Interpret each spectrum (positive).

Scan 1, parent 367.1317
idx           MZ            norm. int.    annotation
1             160.0426      100           C6H10NO2S+
2             217.0642      65
3             220.0426      28            C11H10NO2S+
4             114.0371      13            C5H8NS+
5             335.1060      13            C16H19N2O4S+ (loss of CH4O)
6             234.0583      9             C12H12NO2S+
7             203.0816      9             C11H11N2O2+
8             200.0376      9             C8H10NO3S+
9             116.0705      9             C5H10NO2+
10            317.0952      7             C16H17N2O3S+ (loss of CH6O2)
11            91.0538       7             C7H7+ benzyl/tropylium
12            176.0706      7             C10H10NO2+
13            90.0546       6             C3H8NO2+
14            172.0427      5             C7H10NO2S+
15            202.0321      4             C11H8NOS+
16            232.0638      3
17            208.0968      3
18            189.0694      2
What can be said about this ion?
Likely COC(=O)C(NC(=O)Cc1ccccc1)C1NC(C(=O)O)C(C)(C)S1 (C17H22N2O5S, [M+H]+). Retention 164 s.
Ranked candidates for C17H22N2O5S [M+H]+: COC(=O)C(NC(=O)Cc1ccccc1)C1NC(C(=O)O)C(C)(C)S1, p=0.72; not listed, p=0.28

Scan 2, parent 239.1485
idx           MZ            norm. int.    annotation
1             133.0857      100           C6H13O3+
2             239.1488      24            C10H23O6+ (precursor)
3             177.1119      11            C8H17O4+ (loss of C2H6O2)
4             195.1226      9             C8H19O5+ (loss of C2H4O)
5             151.0965      8             C6H15O4+ (loss of C4H8O2)
Identity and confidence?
Tentatively pentaethylene glycol, OCCOCCOCCOCCOCCO (C10H22O6, [M+H]+). Retention 172 s.
Ranked candidates for C10H22O6 [M+H]+: pentaethylene glycol, OCCOCCOCCOCCOCCO, p=0.68; not listed, p=0.32

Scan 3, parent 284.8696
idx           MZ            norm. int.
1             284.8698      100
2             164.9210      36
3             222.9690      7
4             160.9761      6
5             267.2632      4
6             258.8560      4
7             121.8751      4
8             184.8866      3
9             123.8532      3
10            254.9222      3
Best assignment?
Reads as inorganic or metal-containing ion. Retention 137 s.

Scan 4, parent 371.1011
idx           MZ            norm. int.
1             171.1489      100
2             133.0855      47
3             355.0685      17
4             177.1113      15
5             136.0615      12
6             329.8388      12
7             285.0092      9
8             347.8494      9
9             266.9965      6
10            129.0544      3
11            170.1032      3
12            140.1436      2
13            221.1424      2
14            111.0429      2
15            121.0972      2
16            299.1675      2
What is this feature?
Reads as siloxane background ion. This scan alone may not settle the call. Retention 223 s.

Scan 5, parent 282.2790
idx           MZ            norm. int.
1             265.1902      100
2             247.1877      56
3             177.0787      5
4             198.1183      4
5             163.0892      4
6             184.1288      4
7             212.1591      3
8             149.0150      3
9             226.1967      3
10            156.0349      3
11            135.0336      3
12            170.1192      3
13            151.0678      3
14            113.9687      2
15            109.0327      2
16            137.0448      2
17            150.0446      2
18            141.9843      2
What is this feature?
Ion formula C18H36NO+; adduct and structure open. This scan alone may not settle the call. Much of the strong signal is not assigned to this ion. Retention 204 s.

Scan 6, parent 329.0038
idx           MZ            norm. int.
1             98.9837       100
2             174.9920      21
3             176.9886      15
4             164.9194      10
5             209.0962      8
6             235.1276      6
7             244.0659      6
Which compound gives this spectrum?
Ranked ion formulas (unconfirmed): C6H11N4O8P2+ 0.10. Retention 160 s.

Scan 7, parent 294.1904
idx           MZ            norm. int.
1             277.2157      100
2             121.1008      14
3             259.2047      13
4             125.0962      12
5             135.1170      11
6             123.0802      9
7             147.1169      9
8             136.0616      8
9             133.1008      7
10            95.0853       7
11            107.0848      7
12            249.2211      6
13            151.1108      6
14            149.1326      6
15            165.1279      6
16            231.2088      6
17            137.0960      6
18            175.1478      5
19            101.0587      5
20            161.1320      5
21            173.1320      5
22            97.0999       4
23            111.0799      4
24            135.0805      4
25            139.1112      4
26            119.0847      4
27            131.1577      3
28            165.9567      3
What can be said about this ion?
Best ion formula, uncertain: C13H28NO6+. This scan alone may not settle the call. Much of the strong signal is not assigned to this ion. Retention 188 s.

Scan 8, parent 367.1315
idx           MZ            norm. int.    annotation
1             159.9686      100           C4H2NO4S+
2             208.0668      17            C10H12N2OS+•
3             335.1291      16
4             232.0261      5             C8H10NO5S+
5             113.9910      4
6             349.2580      2
Which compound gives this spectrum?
Tentatively COC(=O)C(NC(=O)Cc1ccccc1)C1NC(C(=O)O)C(C)(C)S1 (C17H22N2O5S, [M+H]+). This scan alone may not settle the call. Retention 231 s.
Ranked candidates for C17H22N2O5S [M+H]+: COC(=O)C(NC(=O)Cc1ccccc1)C1NC(C(=O)O)C(C)(C)S1, p=0.67; not listed, p=0.33

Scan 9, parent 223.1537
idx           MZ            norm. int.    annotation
1             117.0907      100           C6H13O2+
2             133.0857      42            C6H13O3+ (loss of C4H10O2)
3             223.1561      24            C10H23O5+ (precursor)
4             179.1269      6             C8H19O4+ (loss of C2H4O)
5             123.0804      5             C8H11O+
6             177.1273      5
7             177.1123      5             C8H17O4+ (loss of C2H6O)
8             135.1012      4
9             205.1219      3
10            161.1169      3
11            149.0956      3
12            206.1168      2
Annotation?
Tentatively 3,6,9,12-Tetraoxatetradecan-1-ol, CCOCCOCCOCCOCCO (C10H22O5, [M+H]+). Retention 231 s.
Ranked candidates for C10H22O5 [M+H]+: 3,6,9,12-Tetraoxatetradecan-1-ol, CCOCCOCCOCCOCCO, p=0.68; not listed, p=0.32

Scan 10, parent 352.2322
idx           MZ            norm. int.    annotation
1             131.0701      100           C6H11O3+
2             113.0595      88            C6H9O2+
3             97.0644       69            C6H9O+
4             101.0593      61            C5H9O2+
5             99.0437       42            C5H7O2+
6             160.0427      38
7             352.2368      37
8             306.2040      35
9             111.0806      31            C7H11O+
10            123.0808      21            C8H11O+
11            95.0852       17            C7H11+
12            116.0704      16
13            139.0744      13            C8H11O2+
14            195.1394      12
15            217.0653      11
16            131.8352      11
17            303.0366      11
Best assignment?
Ion C16H34NO7+, likely [M+NH4]+ of C16H30O7; structure open. Retention 180 s.

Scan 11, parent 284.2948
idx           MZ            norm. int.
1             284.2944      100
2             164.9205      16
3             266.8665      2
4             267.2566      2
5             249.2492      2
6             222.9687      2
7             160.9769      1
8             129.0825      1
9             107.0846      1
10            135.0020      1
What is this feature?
Best ion formula, uncertain: C18H38NO+. Retention 141 s.

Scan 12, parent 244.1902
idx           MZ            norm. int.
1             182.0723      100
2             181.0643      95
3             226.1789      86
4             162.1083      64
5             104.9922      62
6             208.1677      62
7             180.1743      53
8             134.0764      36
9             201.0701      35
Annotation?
Ion formula C13H26NO3+; adduct and structure open. Retention 196 s.

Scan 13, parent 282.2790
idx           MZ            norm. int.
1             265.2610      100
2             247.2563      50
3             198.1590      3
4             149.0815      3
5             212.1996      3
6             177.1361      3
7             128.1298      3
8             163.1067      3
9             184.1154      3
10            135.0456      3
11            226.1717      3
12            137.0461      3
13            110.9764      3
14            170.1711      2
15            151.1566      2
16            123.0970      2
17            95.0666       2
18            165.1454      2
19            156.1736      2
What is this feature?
Ion formula C18H36NO+; adduct and structure open. This scan alone may not settle the call. Much of the strong signal is not assigned to this ion. Retention 126 s.

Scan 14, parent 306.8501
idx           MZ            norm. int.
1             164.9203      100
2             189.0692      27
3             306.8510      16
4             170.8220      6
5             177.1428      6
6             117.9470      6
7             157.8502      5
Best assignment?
Reads as inorganic or metal-containing ion. Retention 158 s.

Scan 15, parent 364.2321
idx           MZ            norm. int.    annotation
1             252.0496      100
2             251.0464      65
3             308.1121      47
4             97.0644       46            C6H9O+
5             115.0752      36            C6H11O2+
6             123.0800      26            C8H11O+
7             99.0436       23            C5H7O2+
8             95.0852       23            C7H11+
9             101.0592      22            C5H9O2+
10            137.0958      21            C9H13O+
11            109.0643      16            C7H9O+
12            169.0858      15            C9H13O3+
13            125.0587      12            C7H9O2+
14            109.1007      11            C8H13+
15            165.0907      10            C10H13O2+
16            307.1096      9
17            157.0846      9             C8H13O3+
18            127.0755      9             C7H11O2+
19            155.1068      8             C9H15O2+
20            113.0594      7             C6H9O2+
21            145.0508      6
22            147.0804      5             C10H11O+
23            307.0626      5
24            264.8027      5
25            285.1758      5
Identity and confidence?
Best ion formula, uncertain: C17H34NO7+. Retention 190 s.

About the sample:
Species: Homo sapiens
Mass spectrometer: LTQ Orbitrap Velos
Run details: method: lipidomics, positive mode; time: 12 hours; material: Calu-3 2B4 cells; treatment: MERS-CoV delta16 mutant infection
Data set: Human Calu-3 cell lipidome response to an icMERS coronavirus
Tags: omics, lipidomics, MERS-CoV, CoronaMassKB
